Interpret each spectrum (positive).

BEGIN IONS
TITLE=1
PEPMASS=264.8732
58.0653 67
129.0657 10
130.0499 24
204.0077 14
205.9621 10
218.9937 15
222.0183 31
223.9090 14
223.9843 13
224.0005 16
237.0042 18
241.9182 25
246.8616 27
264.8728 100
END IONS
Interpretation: Precursor loses H2O to 246.8616. By mass alone: 58.0653 C3H8N+. Collision energy 10.

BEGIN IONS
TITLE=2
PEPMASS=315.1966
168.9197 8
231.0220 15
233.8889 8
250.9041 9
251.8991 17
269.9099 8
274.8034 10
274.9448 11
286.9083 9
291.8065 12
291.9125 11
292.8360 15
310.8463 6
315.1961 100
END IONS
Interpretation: Composition C20H27O3+; not identified further. A better scan would help confirm this. Collision energy 10.

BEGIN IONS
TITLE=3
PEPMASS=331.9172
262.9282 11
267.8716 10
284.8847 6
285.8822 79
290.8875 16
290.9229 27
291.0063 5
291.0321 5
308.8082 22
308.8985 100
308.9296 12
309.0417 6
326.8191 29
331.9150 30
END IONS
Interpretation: Likely inorganic or metal-containing ion. Estimated probability 0.65. Collision energy 10.

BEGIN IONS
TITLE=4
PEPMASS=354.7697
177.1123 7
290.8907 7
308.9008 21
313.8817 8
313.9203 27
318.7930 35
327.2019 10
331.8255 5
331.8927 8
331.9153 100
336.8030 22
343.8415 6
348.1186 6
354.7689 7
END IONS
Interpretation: Likely inorganic or metal-containing ion. Estimated probability 0.65. Collision energy 10.

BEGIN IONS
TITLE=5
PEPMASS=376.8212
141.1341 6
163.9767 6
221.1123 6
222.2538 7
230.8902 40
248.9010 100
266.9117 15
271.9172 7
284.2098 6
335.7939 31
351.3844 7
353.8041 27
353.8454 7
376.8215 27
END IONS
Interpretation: Likely inorganic or metal-containing ion. Estimated probability 0.80. Collision energy 10.

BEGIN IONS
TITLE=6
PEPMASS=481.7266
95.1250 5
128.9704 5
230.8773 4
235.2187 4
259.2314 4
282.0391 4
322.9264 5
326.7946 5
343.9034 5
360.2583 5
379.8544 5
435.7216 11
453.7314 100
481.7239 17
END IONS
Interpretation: Likely inorganic or metal-containing ion. Estimated probability 0.65. Collision energy 10.

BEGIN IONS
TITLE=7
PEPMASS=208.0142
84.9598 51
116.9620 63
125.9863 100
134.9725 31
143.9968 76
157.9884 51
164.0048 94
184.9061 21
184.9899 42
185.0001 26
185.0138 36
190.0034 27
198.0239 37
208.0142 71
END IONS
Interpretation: Likely inorganic or metal-containing ion. A better scan would help confirm this. Estimated probability 0.76. Collision energy 15.

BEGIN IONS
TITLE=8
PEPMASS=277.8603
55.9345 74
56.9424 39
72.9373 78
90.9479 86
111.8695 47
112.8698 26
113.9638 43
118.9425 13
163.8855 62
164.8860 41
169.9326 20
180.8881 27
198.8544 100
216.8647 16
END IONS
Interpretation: Likely inorganic or metal-containing ion. Estimated probability 0.80. Collision energy 60.

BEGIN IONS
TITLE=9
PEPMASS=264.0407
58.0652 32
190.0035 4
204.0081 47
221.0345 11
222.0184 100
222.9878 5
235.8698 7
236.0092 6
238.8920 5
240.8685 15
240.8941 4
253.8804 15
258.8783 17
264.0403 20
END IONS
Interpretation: Reads as iron adduct ion (FeC7H16N2O5+). Estimated probability 0.53. Collision energy 15.

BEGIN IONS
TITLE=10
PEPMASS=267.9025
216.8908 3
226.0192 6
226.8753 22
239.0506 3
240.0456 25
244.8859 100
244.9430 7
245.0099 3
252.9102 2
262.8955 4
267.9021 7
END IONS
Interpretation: Likely inorganic or metal-containing ion. Estimated probability 0.80. Collision energy 15.

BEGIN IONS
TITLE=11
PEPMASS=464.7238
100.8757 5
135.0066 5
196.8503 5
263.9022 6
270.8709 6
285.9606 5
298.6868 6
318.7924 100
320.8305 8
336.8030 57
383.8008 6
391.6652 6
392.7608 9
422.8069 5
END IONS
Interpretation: Likely inorganic or metal-containing ion. Estimated probability 0.65. Collision energy 15.

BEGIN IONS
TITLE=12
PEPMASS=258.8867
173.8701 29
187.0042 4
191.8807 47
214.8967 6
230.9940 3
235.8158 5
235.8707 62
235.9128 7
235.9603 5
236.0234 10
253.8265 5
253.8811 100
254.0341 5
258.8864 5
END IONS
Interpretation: Likely inorganic or metal-containing ion. A better scan would help confirm this. Estimated probability 0.78. Collision energy 15.

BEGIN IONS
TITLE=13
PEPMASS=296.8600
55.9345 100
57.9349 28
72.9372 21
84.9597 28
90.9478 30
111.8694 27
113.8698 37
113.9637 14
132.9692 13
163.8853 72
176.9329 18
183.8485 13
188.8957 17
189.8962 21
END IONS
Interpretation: Likely inorganic or metal-containing ion. Estimated probability 0.65. Collision energy 60.

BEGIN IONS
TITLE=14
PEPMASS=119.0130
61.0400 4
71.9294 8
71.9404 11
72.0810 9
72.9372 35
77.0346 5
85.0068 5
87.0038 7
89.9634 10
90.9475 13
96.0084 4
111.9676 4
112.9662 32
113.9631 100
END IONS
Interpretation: Likely inorganic or metal-containing ion. Estimated probability 0.80. Collision energy 20.

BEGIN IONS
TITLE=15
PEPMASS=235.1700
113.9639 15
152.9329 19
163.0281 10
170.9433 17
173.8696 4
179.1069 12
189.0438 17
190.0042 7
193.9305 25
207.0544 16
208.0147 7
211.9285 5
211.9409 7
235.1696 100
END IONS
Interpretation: Best ion formula, uncertain: C15H23O2+. A better scan would help confirm this. Much of the strong signal is not assigned to this ion. Collision energy 20.

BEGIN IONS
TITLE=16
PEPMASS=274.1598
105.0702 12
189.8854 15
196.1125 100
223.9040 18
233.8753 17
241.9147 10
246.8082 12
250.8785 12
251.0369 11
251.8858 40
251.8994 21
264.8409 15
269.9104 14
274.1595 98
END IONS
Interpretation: Precursor loses C6H6 to 196.1125. Collision energy 20.

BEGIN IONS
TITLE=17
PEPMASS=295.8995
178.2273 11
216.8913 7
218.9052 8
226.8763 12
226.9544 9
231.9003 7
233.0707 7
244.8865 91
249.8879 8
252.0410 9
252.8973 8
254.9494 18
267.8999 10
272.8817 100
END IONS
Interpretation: Likely inorganic or metal-containing ion. Estimated probability 0.80. Collision energy 20.

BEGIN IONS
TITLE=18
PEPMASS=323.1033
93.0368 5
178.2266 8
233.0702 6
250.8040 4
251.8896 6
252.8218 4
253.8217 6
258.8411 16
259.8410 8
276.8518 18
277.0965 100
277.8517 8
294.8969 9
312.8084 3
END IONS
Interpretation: Best ion formula, uncertain: C18H15N2O4+. Collision energy 20.

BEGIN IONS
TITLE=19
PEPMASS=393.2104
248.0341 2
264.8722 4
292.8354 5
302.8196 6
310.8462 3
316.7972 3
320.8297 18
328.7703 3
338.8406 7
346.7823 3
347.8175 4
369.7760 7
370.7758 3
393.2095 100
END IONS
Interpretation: Best ion formula, uncertain: C16H34NaO9+. This ion alone may not settle the call. Collision energy 20.

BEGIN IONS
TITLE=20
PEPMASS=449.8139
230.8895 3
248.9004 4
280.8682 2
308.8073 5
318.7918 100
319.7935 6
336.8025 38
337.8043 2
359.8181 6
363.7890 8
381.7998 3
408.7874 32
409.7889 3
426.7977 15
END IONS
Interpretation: Likely inorganic or metal-containing ion. Estimated probability 0.80. Collision energy 20.

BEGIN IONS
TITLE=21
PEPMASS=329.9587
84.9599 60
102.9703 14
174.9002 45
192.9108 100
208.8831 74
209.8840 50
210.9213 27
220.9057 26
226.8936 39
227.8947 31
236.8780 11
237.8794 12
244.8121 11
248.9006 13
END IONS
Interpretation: Likely inorganic or metal-containing ion. Estimated probability 0.80. Collision energy 40.

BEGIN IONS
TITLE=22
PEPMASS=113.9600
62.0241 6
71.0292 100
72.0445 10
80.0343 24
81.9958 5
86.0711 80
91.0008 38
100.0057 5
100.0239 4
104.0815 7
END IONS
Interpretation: No annotation. Collision energy 25.

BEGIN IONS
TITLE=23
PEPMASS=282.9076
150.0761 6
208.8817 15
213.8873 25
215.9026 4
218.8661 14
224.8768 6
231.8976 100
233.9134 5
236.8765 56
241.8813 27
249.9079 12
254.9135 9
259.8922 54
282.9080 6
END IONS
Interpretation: Likely inorganic or metal-containing ion. Estimated probability 0.80. Collision energy 25.

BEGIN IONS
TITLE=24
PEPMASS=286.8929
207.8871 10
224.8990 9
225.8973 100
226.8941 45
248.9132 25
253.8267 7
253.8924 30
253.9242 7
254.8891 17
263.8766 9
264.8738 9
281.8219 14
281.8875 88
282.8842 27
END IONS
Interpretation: Likely inorganic or metal-containing ion. Estimated probability 0.65. Collision energy 25.

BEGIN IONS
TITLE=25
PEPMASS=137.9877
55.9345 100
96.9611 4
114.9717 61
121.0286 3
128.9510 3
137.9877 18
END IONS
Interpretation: Likely inorganic or metal-containing ion. Estimated probability 0.80. Collision energy 30.

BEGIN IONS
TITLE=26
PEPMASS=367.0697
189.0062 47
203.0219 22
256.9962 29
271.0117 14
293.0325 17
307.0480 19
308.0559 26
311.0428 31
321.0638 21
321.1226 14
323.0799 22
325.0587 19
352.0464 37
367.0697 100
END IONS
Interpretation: Precursor loses C2H2O to 325.0587, CO2 to 323.0799, CH2O2 to 321.0638, C2H4O2 to 307.0480. Tentative formulas, best first: C16H16ClN2O6+, score 0.53; C13H19O10S+, score 0.34. If right, neutral C16H15ClN2O6, [M+H]+. Under C16H16ClN2O6+: main product ions: 325.0587 C14H14ClN2O5+, 323.0799 C15H16ClN2O4+, 321.0638 C15H14ClN2O4+, 311.0428 C13H12ClN2O5+, 307.0480 C14H12ClN2O4+, 293.0325 C13H10ClN2O4+, 271.0117 C10H8ClN2O5+, 256.9962 C9H6ClN2O5+, 203.0219 C7H8ClN2O3+, 189.0062 C6H6ClN2O3+. Collision energy 25.

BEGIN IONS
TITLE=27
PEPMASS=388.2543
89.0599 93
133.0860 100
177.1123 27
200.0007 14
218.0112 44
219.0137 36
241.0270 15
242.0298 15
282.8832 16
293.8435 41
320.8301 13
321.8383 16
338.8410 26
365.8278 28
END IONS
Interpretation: Likely Octaethylene glycol, OCCOCCOCCOCCOCCOCCOCCOCCO (C16H34O9, [M+NH4]+). Much of the strong signal is not assigned to this ion. Collision energy 25.

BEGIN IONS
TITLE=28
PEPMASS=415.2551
84.9600 7
89.0601 100 C4H9O2+
133.0864 72 C6H13O3+
177.1122 18 C8H17O4+
178.2242 10
228.8945 10
246.9065 11
248.9005 18
264.8735 25
295.0802 7
330.3158 8
357.1472 8
391.8260 8
415.2544 19 precursor
END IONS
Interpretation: Tentatively Nonaethylene glycol, OCCOCCOCCOCCOCCOCCOCCOCCOCCO (C18H38O10, [M+H]+). A better scan would help confirm this. Estimated probability 0.64. Collision energy 25.
Ranked candidates for C18H38O10 [M+H]+: 0.64 Nonaethylene glycol, OCCOCCOCCOCCOCCOCCOCCOCCOCCO; 0.36 not listed

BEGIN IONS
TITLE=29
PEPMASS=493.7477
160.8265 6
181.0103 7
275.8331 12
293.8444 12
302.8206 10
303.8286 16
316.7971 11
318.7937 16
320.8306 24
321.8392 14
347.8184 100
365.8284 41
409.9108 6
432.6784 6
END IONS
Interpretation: Likely inorganic or metal-containing ion. Estimated probability 0.65. Collision energy 25.

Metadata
Species named by the depositors: Homo sapiens
Dataset: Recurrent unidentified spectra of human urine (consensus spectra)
